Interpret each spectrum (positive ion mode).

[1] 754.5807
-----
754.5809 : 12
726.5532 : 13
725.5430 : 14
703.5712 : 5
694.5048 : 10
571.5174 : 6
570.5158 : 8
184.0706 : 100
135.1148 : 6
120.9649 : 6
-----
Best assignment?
No formula scored well. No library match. The spectrum may be mixed. RT 972 s. Energy setting: 20.

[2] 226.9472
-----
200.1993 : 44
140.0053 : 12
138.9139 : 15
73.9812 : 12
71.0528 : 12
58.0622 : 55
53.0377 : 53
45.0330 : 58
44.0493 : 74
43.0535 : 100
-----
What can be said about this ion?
No formula scored well. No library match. RT 970 s. Energy setting: 20.

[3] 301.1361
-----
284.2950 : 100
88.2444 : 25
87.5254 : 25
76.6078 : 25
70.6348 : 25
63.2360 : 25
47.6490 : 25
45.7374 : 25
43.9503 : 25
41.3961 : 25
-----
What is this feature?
Ion formula probably C16H22NaO4+. A better scan would help confirm this. Much of the strong signal is not assigned to this ion. RT 970 s. Energy setting: 20.

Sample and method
Species: Homo sapiens
Mass spectrometer: Bruker TIMS tof MS
Study design: Evaluates filter aided sample preparation (FASP) as a way to isolate both protein and metabolite fractions from one urine sample. Metabolite profiles of FASP filtrate and FASP residue (concentrate) are compared with untreated raw urine by LC-MS.
This injection: material: urine; extract: FASP filtrate; factor: Metabolite peak Area; sample source: Urine
Title: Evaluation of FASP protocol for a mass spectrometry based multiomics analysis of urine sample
